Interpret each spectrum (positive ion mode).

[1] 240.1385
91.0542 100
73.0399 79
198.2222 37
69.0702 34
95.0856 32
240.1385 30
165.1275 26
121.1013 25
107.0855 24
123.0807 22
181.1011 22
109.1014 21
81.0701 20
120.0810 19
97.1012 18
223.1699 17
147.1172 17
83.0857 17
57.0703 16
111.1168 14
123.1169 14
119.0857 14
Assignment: C16H18NO+; most likely C16H17NO as [M+H]+. No structure assigned. Estimated probability 0.70. Retention 5.6 min.
Assigned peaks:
- 240.1385 C16H18NO+ precursor
- 181.1011 C14H13+ loss of C2H5NO
- 147.1172 C11H15+ loss of C5H3NO
- 121.1013 C9H13+ loss of C7H5NO
- 120.0810 C8H10N+ loss of C8H8O
- 119.0857 C9H11+ loss of C7H7NO
- 109.1014 C8H13+ loss of C8H5NO
- 107.0855 C8H11+ loss of C8H7NO
- 97.1012 C7H13+ loss of C9H5NO
- 95.0856 C7H11+ loss of C9H7NO
- 91.0542 C7H7+ loss of C9H11NO
- 83.0857 C6H11+ loss of C10H7NO
- 81.0701 C6H9+ loss of C10H9NO
- 69.0702 C5H9+ loss of C11H9NO
- 57.0703 C4H9+ loss of C12H9NO

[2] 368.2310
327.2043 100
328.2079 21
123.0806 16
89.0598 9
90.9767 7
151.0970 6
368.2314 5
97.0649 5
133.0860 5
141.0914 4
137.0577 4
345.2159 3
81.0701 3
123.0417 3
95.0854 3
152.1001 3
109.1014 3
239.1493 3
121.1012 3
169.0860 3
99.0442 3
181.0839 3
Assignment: Low-mass fragments fit 151.0970 C6H15O4+, 89.0598 C4H9O2+. Formula: undetermined. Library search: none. Retention 5.6 min.

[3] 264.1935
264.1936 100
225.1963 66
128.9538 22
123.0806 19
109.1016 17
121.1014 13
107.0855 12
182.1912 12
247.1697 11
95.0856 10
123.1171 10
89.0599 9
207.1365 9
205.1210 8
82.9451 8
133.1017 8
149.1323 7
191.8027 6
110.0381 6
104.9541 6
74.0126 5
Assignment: Composition C14H27NNaO2+; not identified further. Another ion of the same compound would help confirm this. Estimated probability 0.95. Retention 5.6 min.
Assigned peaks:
- 264.1936 C14H27NNaO2+ precursor
- 207.1365 C11H20NaO2+ loss of C3H7N
- 205.1210 C11H18NaO2+ loss of C3H9N
- 182.1912 C12H24N+ loss of C2H3NaO2
- 149.1323 C11H17+ loss of C3H10NNaO2
- 133.1017 C10H13+ loss of C4H14NNaO2
- 123.1171 C9H15+ loss of C5H12NNaO2
- 121.1014 C9H13+ loss of C5H14NNaO2
- 109.1016 C8H13+ loss of C6H14NNaO2
- 107.0855 C8H11+ loss of C6H16NNaO2
- 95.0856 C7H11+ loss of C7H16NNaO2

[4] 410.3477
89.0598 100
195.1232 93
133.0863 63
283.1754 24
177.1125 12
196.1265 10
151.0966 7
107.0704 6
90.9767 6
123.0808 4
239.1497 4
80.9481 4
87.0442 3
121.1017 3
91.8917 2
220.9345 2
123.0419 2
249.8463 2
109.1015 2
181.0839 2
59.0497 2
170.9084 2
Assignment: C21H48NO6+; most likely C21H44O6 as [M+NH4]+. No structure assigned. Estimated probability 0.81. Retention 5.6 min.
Assigned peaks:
- 239.1497 C10H23O6+ loss of C11H25N
- 195.1232 C8H19O5+
- 151.0966 C6H15O4+
- 107.0704 C4H11O3+

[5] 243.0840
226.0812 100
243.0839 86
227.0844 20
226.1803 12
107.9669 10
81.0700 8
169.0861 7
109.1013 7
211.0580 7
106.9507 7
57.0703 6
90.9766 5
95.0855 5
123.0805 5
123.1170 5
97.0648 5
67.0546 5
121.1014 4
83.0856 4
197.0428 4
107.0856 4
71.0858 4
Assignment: Formula candidates: C15H15OS+, score 0.68. If C15H15OS+: peaks explained: 211.0580 C14H11S+, 97.0648 C6H9O+, 95.0855 C7H11+, 81.0700 C6H9+, 67.0546 C5H7+, 57.0703 C4H9+. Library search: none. Retention 5.6 min.

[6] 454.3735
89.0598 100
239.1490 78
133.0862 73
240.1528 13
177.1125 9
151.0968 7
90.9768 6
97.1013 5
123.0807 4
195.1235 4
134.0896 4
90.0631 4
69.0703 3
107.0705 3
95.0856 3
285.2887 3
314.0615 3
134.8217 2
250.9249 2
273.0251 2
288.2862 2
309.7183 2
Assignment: Tentatively CCCCCCCCCCCOCCOCCOCCOCCOCCOCCO or a related isomer (C23H48O7, [M+NH4]+). Estimated probability 0.52. Retention 5.6 min.
Assigned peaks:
- 239.1490 C10H23O6+
- 195.1235 C8H19O5+
- 177.1125 C8H17O4+
- 151.0968 C6H15O4+
- 133.0862 C6H13O3+
- 97.1013 C7H13+
- 89.0598 C4H9O2+

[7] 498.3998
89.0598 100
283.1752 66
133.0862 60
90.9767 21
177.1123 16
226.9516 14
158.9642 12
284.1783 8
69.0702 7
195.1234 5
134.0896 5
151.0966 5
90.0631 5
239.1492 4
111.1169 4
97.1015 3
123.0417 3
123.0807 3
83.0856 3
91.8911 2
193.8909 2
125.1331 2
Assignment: Tentative composition C25H56NO8+. Estimated probability 0.67. Retention 5.6 min.
Ranked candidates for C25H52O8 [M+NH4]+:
- OCCCCCCCCCCCCCOCCOCCOCCOCCOCCOCCO (in silico), p=9%
- CCCCCCCCCCCC(O)COCCOCCOCCOCCOCCOCCO (in silico), p=3%
- other, p=88%
Assigned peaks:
- 283.1752 C12H27O7+
- 195.1234 C8H19O5+
- 177.1123 C8H17O4+
- 151.0966 C6H15O4+
- 133.0862 C6H13O3+
- 89.0598 C4H9O2+
- 69.0702 C5H9+

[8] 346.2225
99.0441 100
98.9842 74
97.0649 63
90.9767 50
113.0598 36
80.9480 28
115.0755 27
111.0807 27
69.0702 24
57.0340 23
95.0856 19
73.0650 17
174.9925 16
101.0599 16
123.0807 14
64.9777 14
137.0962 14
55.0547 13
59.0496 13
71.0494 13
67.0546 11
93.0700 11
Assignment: C17H32NO6+; most likely C17H28O6 as [M+NH4]+. No structure assigned. Estimated probability 0.90. Retention 5.6 min.
Assigned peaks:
- 137.0962 C9H13O+
- 115.0755 C6H11O2+
- 113.0598 C6H9O2+
- 111.0807 C7H11O+
- 101.0599 C5H9O2+
- 99.0441 C5H7O2+
- 97.0649 C6H9O+
- 95.0856 C7H11+
- 93.0700 C7H9+
- 73.0650 C4H9O+
- 71.0494 C4H7O+
- 69.0702 C5H9+
- 67.0546 C5H7+
- 59.0496 C3H7O+
- 57.0340 C3H5O+
- 55.0547 C4H7+

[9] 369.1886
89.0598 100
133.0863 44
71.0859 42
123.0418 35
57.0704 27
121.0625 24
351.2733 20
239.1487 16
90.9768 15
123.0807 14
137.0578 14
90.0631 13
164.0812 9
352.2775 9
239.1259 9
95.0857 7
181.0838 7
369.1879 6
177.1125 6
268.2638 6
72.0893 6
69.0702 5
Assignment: Low-mass fragments fit 133.0863 C6H13O3+, 95.0857 C7H11+, 89.0598 C4H9O2+, 71.0859 C5H11+, 69.0702 C5H9+, 57.0704 C4H9+. Formula candidates: C17H30NaO7+, score 0.13. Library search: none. Retention 5.7 min.

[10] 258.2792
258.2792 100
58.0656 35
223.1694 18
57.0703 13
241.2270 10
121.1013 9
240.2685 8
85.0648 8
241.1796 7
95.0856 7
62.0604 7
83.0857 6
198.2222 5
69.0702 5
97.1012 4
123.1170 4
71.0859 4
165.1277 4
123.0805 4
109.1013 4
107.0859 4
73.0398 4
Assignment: Tentative composition C16H36NO+. Estimated probability 0.90. Retention 5.7 min.
Assigned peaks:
- 258.2792 C16H36NO+ precursor
- 240.2685 C16H34N+ loss of H2O
- 198.2222 C13H28N+ loss of C3H8O
- 123.1170 C9H15+ loss of C7H21NO
- 109.1013 C8H13+ loss of C8H23NO
- 97.1012 C7H13+ loss of C9H23NO
- 95.0856 C7H11+ loss of C9H25NO
- 85.0648 C5H9O+ loss of C11H27N
- 83.0857 C6H11+ loss of C10H25NO
- 71.0859 C5H11+ loss of C11H25NO
- 69.0702 C5H9+ loss of C11H27NO
- 62.0604 C2H8NO+ loss of C14H28
- 58.0656 C3H8N+
- 57.0703 C4H9+

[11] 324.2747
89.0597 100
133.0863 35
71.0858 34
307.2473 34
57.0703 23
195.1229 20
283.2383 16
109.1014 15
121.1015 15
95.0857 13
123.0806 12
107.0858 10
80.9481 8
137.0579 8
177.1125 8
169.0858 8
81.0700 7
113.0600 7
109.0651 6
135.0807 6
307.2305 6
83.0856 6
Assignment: [M+NH4]+ of C16H34O5; best candidate, uncertain: CCCCCCCCOCCOCCOCCOCCO. Estimated probability 0.61. Retention 5.7 min.
Ranked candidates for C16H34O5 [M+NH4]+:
- CCCCCCCCOCCOCCOCCOCCO, p=61%
- other, p=39%
Assigned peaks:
- 307.2473 C16H35O5+ loss of NH3
- 195.1229 C8H19O5+ loss of C8H19N
- 177.1125 C8H17O4+ loss of C8H21NO
- 135.0807 C9H11O+ loss of C7H27NO4
- 133.0863 C6H13O3+ loss of C10H25NO2
- 121.1015 C9H13+
- 113.0600 C6H9O2+
- 109.1014 C8H13+
- 109.0651 C7H9O+
- 107.0858 C8H11+
- 95.0857 C7H11+
- 89.0597 C4H9O2+
- 83.0856 C6H11+
- 81.0700 C6H9+
- 71.0858 C5H11+
- 57.0703 C4H9+

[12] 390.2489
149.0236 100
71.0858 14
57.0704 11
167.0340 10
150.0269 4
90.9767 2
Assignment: Low-mass fragments fit 71.0858 C5H11+, 57.0704 C4H9+. Formula: undetermined. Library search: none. Retention 5.7 min.

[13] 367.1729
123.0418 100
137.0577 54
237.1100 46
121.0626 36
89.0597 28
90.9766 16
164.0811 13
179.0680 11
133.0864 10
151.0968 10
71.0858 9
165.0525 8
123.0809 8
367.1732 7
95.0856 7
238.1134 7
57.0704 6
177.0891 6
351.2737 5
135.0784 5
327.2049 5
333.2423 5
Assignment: C17H28NaO7+; most likely C17H28O7 as [M+Na]+. No structure assigned. Estimated probability 0.72. Retention 5.7 min.
Assigned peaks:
- 367.1732 C17H28NaO7+ precursor
- 237.1100 C11H18NaO4+ loss of C6H10O3
- 179.0680 C8H12NaO3+ loss of C9H16O4
- 177.0891 C9H14NaO2+ loss of C8H14O5
- 165.0525 C7H10NaO3+
- 151.0968 C6H15O4+
- 137.0577 C6H10NaO2+
- 135.0784 C7H12NaO+
- 133.0864 C6H13O3+
- 123.0418 C5H8NaO2+
- 121.0626 C6H10NaO+
- 95.0856 C7H11+
- 89.0597 C4H9O2+
- 71.0858 C5H11+
- 57.0704 C4H9+

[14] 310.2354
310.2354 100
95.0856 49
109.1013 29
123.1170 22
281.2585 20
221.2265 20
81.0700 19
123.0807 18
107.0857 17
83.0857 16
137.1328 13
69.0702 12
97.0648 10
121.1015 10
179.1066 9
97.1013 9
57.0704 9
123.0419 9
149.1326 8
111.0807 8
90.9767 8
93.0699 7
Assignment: [M+Na]+ of C16H33NO3; probably Lauryl diethanolamide, CCCCCCCCCCCC(=O)N(CCO)CCO or a near isomer. Another ion of the same compound would help confirm this. Estimated probability 0.79. Retention 5.7 min.
Assigned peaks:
- 310.2354 C16H33NNaO3+ precursor
- 221.2265 C16H29+ loss of H4NNaO3
- 149.1326 C11H17+ loss of C5H16NNaO3
- 137.1328 C10H17+ loss of C6H16NNaO3
- 123.1170 C9H15+ loss of C7H18NNaO3
- 123.0419 C5H8NaO2+ loss of C11H25NO
- 121.1015 C9H13+ loss of C7H20NNaO3
- 111.0807 C7H11O+ loss of C9H22NNaO2
- 109.1013 C8H13+
- 107.0857 C8H11+
- 97.1013 C7H13+
- 97.0648 C6H9O+
- 95.0856 C7H11+
- 93.0699 C7H9+
- 83.0857 C6H11+
- 81.0700 C6H9+
- 69.0702 C5H9+
- 57.0704 C4H9+

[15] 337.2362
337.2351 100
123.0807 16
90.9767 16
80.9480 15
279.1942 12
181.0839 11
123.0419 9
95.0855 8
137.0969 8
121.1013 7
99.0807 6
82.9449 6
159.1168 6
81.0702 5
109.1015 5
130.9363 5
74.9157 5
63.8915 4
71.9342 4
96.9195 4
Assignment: Low-mass fragments fit 159.1168 C12H15+, 121.1013 C9H13+, 109.1015 C8H13+, 99.0807 C6H11O+, 95.0855 C7H11+, 81.0702 C6H9+. Formula: undetermined. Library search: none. Retention 5.8 min.

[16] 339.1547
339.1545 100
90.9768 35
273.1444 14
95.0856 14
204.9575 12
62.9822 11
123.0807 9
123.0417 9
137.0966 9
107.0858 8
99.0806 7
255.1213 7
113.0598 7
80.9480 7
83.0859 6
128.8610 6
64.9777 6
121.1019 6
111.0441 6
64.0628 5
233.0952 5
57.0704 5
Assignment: Low-mass fragments fit 137.0966 C9H13O+, 121.1019 C9H13+, 113.0598 C6H9O2+, 111.0441 C6H7O2+, 107.0858 C8H11+, 99.0806 C6H11O+, 95.0856 C7H11+, 83.0859 C6H11+, 57.0704 C4H9+. Formula: undetermined. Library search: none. Retention 5.8 min.

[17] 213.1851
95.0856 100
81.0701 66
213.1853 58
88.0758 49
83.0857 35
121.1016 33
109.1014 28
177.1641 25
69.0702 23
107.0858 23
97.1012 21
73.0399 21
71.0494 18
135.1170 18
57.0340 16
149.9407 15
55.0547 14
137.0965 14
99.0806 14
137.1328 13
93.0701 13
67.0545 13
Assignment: C13H25O2+; most likely C13H24O2 as [M+H]+. No structure assigned. Estimated probability 0.86. Retention 5.8 min.
Assigned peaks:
- 213.1853 C13H25O2+ precursor
- 177.1641 C13H21+ loss of 2 H2O
- 137.1328 C10H17+ loss of C3H8O2
- 135.1170 C10H15+ loss of C3H10O2
- 109.1014 C8H13+ loss of C5H12O2
- 107.0858 C8H11+ loss of C5H14O2
- 99.0806 C6H11O+ loss of C7H14O
- 97.1012 C7H13+ loss of C6H12O2
- 95.0856 C7H11+ loss of C6H14O2
- 93.0701 C7H9+ loss of C6H16O2
- 83.0857 C6H11+ loss of C7H14O2
- 81.0701 C6H9+ loss of C7H16O2
- 71.0494 C4H7O+ loss of C9H18O
- 69.0702 C5H9+ loss of C8H16O2
- 67.0545 C5H7+ loss of C8H18O2
- 57.0340 C3H5O+ loss of C10H20O
- 55.0547 C4H7+ loss of C9H18O2

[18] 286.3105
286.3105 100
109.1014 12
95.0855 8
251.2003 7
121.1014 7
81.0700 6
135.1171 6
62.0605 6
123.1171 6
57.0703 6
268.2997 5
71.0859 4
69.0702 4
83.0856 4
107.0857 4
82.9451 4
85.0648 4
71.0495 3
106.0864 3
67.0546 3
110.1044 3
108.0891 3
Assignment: Tentative composition C18H40NO+. Estimated probability 0.68. Retention 5.8 min.
Assigned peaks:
- 286.3105 C18H40NO+ precursor
- 268.2997 C18H38N+ loss of H2O
- 123.1171 C9H15+ loss of C9H25NO
- 109.1014 C8H13+ loss of C10H27NO
- 95.0855 C7H11+ loss of C11H29NO
- 85.0648 C5H9O+
- 83.0856 C6H11+
- 81.0700 C6H9+
- 71.0859 C5H11+
- 71.0495 C4H7O+
- 69.0702 C5H9+
- 67.0546 C5H7+
- 62.0605 C2H8NO+
- 57.0703 C4H9+

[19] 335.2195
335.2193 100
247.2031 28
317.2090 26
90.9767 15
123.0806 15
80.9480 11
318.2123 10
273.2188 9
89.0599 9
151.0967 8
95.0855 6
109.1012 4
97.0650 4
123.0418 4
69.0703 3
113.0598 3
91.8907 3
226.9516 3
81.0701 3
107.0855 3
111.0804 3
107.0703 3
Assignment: C18H32NaO4+; most likely C18H32O4 as [M+Na]+. No structure assigned. Estimated probability 0.89. Retention 5.8 min.
Assigned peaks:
- 335.2193 C18H32NaO4+ precursor
- 317.2090 C18H30NaO3+ loss of H2O
- 273.2188 C17H30NaO+ loss of CH2O3
- 247.2031 C15H28NaO+ loss of C3H4O3
- 151.0967 C6H15O4+ loss of C12H17Na
- 123.0418 C5H8NaO2+
- 113.0598 C6H9O2+
- 111.0804 C7H11O+
- 109.1012 C8H13+
- 107.0855 C8H11+
- 107.0703 C4H11O3+
- 97.0650 C6H9O+
- 95.0855 C7H11+
- 81.0701 C6H9+
- 69.0703 C5H9+

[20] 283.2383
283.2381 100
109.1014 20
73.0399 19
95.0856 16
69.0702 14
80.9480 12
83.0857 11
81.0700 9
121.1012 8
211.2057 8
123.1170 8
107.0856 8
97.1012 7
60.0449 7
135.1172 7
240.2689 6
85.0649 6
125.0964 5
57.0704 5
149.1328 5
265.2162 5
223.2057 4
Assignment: Low-mass fragments fit 149.1328 C11H17+, 135.1172 C10H15+, 125.0964 C8H13O+, 123.1170 C9H15+, 121.1012 C9H13+, 109.1014 C8H13+, 107.0856 C8H11+, 97.1012 C7H13+, 95.0856 C7H11+, 85.0649 C5H9O+, 83.0857 C6H11+, 81.0700 C6H9+, 73.0399 C2H5N2O+, 69.0702 C5H9+, 60.0449 C2H6NO+, 57.0704 C4H9+. Formula candidates: C16H31N2O2+, score 0.48. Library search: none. Retention 5.9 min.

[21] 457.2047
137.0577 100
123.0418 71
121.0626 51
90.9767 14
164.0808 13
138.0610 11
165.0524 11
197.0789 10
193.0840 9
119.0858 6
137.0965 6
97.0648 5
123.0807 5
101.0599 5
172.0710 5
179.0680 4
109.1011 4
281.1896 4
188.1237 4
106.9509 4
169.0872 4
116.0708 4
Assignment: Low-mass fragments fit 137.0965 C9H13O+, 119.0858 C9H11+, 101.0599 C5H9O2+, 97.0648 C6H9O+. Formula candidates: C20H34NaO10+, score 0.35. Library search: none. Retention 5.9 min.

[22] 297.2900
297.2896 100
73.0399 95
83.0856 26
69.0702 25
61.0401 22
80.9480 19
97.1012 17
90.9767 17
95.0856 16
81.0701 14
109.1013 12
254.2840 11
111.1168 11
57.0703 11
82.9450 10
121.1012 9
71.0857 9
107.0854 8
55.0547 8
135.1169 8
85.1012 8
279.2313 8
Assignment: C18H37N2O+; most likely C18H36N2O as [M+H]+. No structure assigned. Estimated probability 0.74. Retention 5.9 min.
Ranked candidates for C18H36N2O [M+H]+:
- [(Z)-heptadec-8-enyl]urea, CCCCCCCCC=CCCCCCCCNC(N)=O, p=58%
- other, p=42%
Assigned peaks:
- 297.2896 C18H37N2O+ precursor
- 254.2840 C17H36N+ loss of HNCO
- 135.1169 C10H15+ loss of C8H22N2O
- 121.1012 C9H13+ loss of C9H24N2O
- 111.1168 C8H15+ loss of C10H22N2O
- 109.1013 C8H13+ loss of C10H24N2O
- 107.0854 C8H11+ loss of C10H26N2O
- 97.1012 C7H13+
- 95.0856 C7H11+
- 85.1012 C6H13+
- 83.0856 C6H11+
- 81.0701 C6H9+
- 73.0399 C2H5N2O+
- 71.0857 C5H11+
- 69.0702 C5H9+
- 57.0703 C4H9+
- 55.0547 C4H7+

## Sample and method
Mass spectrometer: Q Exactive
Run type: blank
Project: Nicotine Feeding Response Metabolomics
